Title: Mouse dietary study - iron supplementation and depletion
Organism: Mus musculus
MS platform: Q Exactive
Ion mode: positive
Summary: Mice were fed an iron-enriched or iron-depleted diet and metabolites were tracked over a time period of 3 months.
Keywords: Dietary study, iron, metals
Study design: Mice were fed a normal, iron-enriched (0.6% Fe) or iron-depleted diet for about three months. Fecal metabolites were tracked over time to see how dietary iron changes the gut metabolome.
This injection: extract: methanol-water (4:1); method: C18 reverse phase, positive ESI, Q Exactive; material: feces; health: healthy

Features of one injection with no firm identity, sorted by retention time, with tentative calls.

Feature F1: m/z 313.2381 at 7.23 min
"311.3277","9" / "295.2266","100" / "277.2159","51" / "259.2051","8" / "248.9005","23" / "203.1288","7" C10H19O4+ / "192.9112","10" / "189.1131","8" C9H17O4+ / "185.1176","18" C10H17O3+ / "183.1383","19" C11H19O2+ / "167.1068","15" C10H15O2+ / "165.1279","38" C11H17O+ / "159.1179","7" C12H15+ / "155.1069","23" C9H15O2+ / "151.1119","7" C10H15O+ / "149.1331","7" C11H17+ / "149.0963","14" C10H13O+ / "147.1171","18" C11H15+ / "141.1277","14" C9H17O+ / "139.1121","24" C9H15O+ / "133.1014","7" C10H13+ / "131.0865","8" C10H11+ / "125.0964","14" C8H13O+ / "121.1016","35" C9H13+ / "119.0860","21" C9H11+ / "113.0965","95" C7H13O+ / "107.0865","13" C8H11+ / "105.0706","9" C8H9+ / "99.0810","13" C6H11O+ / "97.1016","8" C7H13+ / "95.0860","36" C7H11+ / "93.0705","22" C7H9+ / "91.0551","9" C7H7+ / "85.1019","78" C6H13+ / "81.0704","29" C6H9+ / "79.0551","11" C6H7+
Best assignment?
Composition C18H33O4+; not identified further.
Structure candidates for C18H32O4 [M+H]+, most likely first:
10,12-dioxooctadecanoic acid, CCCCCCC(=O)CC(=O)CCCCCCCCC(=O)O: 0.13
none of these: 0.87

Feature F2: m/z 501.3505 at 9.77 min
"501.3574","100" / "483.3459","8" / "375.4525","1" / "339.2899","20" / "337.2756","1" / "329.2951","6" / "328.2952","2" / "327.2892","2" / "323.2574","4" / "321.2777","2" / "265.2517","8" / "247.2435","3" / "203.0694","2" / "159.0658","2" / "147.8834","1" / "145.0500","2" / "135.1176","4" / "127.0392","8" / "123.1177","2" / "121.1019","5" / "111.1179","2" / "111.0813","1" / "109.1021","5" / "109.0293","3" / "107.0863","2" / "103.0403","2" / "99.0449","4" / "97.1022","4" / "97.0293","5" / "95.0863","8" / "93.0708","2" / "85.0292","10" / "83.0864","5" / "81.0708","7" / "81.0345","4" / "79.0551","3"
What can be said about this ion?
Low-mass fragments fit 159.0658 C7H11O4+, 135.1176 C10H15+, 127.0392 C6H7O3+, 123.1177 C9H15+, 121.1019 C9H13+, 111.0813 C7H11O+, 109.1021 C8H13+, 109.0293 C6H5O2+, 107.0863 C8H11+, 99.0449 C5H7O2+, 97.1022 C7H13+, 97.0293 C5H5O2+, 95.0863 C7H11+, 93.0708 C7H9+, 85.0292 C4H5O2+, 83.0864 C6H11+, 81.0708 C6H9+, 79.0551 C6H7+.

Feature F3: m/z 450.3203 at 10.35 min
"432.3567","10" / "414.3445","13" / "394.7702","8" / "222.1479","7" / "151.0754","12" C9H11O2+ / "149.0967","7" C10H13O+ / "149.0235","71" C8H5O3+ / "127.1121","100" C8H15O+ / "109.1019","43" C8H13+ / "107.9221","6" / "83.0863","11" C6H11+ / "79.8772","5"
Identity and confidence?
Ion formula probably C26H44NO5+. Class: Benzene and substituted derivatives.

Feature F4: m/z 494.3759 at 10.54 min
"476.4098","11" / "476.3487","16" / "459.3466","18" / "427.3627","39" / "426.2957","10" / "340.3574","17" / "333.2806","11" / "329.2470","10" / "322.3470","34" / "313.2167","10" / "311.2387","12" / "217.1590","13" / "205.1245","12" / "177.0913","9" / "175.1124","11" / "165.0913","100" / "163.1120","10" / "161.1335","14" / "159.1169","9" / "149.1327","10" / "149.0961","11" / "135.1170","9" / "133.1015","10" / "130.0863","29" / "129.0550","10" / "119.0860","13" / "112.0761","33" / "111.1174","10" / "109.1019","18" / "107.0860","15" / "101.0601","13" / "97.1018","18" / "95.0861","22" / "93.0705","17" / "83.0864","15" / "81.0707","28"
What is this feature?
Low-mass fragments fit 161.1335 C12H17+, 159.1169 C12H15+, 149.1327 C11H17+, 135.1170 C10H15+, 133.1015 C10H13+, 129.0550 C6H9O3+, 119.0860 C9H11+, 112.0761 C6H10NO+, 111.1174 C8H15+, 109.1019 C8H13+, 107.0860 C8H11+, 101.0601 C5H9O2+, 97.1018 C7H13+, 95.0861 C7H11+, 93.0705 C7H9+, 83.0864 C6H11+, 81.0707 C6H9+.

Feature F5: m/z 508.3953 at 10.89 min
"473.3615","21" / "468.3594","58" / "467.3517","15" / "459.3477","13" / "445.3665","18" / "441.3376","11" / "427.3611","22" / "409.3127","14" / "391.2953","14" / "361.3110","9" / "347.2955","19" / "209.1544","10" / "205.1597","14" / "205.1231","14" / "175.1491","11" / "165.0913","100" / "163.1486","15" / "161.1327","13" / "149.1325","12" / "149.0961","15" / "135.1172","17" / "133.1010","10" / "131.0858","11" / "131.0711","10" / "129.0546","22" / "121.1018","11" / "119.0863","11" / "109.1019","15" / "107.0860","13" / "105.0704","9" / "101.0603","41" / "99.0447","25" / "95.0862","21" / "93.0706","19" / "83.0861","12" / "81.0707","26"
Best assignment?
Low-mass fragments fit 163.1486 C12H19+, 161.1327 C12H17+, 149.1325 C11H17+, 135.1172 C10H15+, 133.1010 C10H13+, 131.0858 C10H11+, 131.0711 C6H11O3+, 121.1018 C9H13+, 119.0863 C9H11+, 109.1019 C8H13+, 107.0860 C8H11+, 105.0704 C8H9+, 101.0603 C5H9O2+, 99.0447 C5H7O2+, 95.0862 C7H11+, 93.0706 C7H9+, 83.0861 C6H11+, 81.0707 C6H9+.

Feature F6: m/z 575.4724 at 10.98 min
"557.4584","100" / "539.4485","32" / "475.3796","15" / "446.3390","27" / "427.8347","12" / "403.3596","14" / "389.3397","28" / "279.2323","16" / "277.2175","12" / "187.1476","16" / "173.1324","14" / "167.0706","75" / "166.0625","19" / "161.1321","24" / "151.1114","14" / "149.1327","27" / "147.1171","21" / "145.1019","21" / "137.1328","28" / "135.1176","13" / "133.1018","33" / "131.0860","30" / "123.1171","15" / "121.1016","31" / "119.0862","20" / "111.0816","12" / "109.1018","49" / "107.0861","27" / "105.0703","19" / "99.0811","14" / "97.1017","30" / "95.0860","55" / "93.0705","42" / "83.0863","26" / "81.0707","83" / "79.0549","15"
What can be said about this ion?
Low-mass fragments fit 173.1324 C13H17+, 149.1327 C11H17+, 147.1171 C11H15+, 145.1019 C11H13+, 137.1328 C10H17+, 135.1176 C10H15+, 133.1018 C10H13+, 131.0860 C10H11+, 123.1171 C9H15+, 121.1016 C9H13+, 119.0862 C9H11+, 109.1018 C8H13+, 107.0861 C8H11+, 105.0703 C8H9+, 99.0811 C6H11O+, 97.1017 C7H13+, 95.0860 C7H11+, 93.0705 C7H9+, 83.0863 C6H11+, 81.0707 C6H9+, 79.0549 C6H7+.

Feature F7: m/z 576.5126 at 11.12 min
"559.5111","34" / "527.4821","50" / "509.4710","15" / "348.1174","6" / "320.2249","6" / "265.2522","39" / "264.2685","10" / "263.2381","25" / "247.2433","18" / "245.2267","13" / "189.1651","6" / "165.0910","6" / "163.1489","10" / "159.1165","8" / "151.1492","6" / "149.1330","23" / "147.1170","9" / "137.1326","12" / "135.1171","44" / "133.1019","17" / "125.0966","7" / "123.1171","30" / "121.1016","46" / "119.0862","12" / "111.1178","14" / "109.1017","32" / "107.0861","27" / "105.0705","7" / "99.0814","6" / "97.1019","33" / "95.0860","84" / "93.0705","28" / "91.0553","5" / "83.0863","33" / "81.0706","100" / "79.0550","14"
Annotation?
Low-mass fragments fit 163.1489 C12H19+, 151.1492 C11H19+, 149.1330 C11H17+, 147.1170 C11H15+, 137.1326 C10H17+, 135.1171 C10H15+, 133.1019 C10H13+, 125.0966 C8H13O+, 123.1171 C9H15+, 121.1016 C9H13+, 119.0862 C9H11+, 111.1178 C8H15+, 109.1017 C8H13+, 107.0861 C8H11+, 105.0705 C8H9+, 99.0814 C6H11O+, 97.1019 C7H13+, 95.0860 C7H11+, 93.0705 C7H9+, 83.0863 C6H11+, 81.0706 C6H9+, 79.0550 C6H7+.

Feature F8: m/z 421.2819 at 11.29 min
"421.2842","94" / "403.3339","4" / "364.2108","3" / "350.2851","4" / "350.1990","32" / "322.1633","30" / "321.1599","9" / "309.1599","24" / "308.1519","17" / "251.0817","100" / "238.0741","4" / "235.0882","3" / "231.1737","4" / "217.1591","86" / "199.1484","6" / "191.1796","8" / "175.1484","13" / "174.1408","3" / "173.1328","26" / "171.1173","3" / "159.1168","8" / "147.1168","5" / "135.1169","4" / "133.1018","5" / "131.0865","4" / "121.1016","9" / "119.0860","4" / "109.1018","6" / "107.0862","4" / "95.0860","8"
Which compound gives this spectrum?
Low-mass fragments fit 173.1328 C13H17+, 159.1168 C12H15+, 121.1016 C9H13+, 109.1018 C8H13+, 95.0860 C7H11+.

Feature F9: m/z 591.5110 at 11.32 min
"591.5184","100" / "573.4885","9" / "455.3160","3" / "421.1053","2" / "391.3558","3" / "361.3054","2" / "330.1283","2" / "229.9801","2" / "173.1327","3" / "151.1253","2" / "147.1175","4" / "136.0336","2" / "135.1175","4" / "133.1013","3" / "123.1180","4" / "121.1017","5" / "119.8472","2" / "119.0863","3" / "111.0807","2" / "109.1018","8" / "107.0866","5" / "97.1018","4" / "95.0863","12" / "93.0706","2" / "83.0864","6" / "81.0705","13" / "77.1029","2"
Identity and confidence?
Low-mass fragments fit 173.1327 C13H17+, 147.1175 C11H15+, 135.1175 C10H15+, 133.1013 C10H13+, 121.1017 C9H13+, 119.0863 C9H11+, 111.0807 C7H11O+, 109.1018 C8H13+, 107.0866 C8H11+, 97.1018 C7H13+, 95.0863 C7H11+, 93.0706 C7H9+, 83.0864 C6H11+, 81.0705 C6H9+.
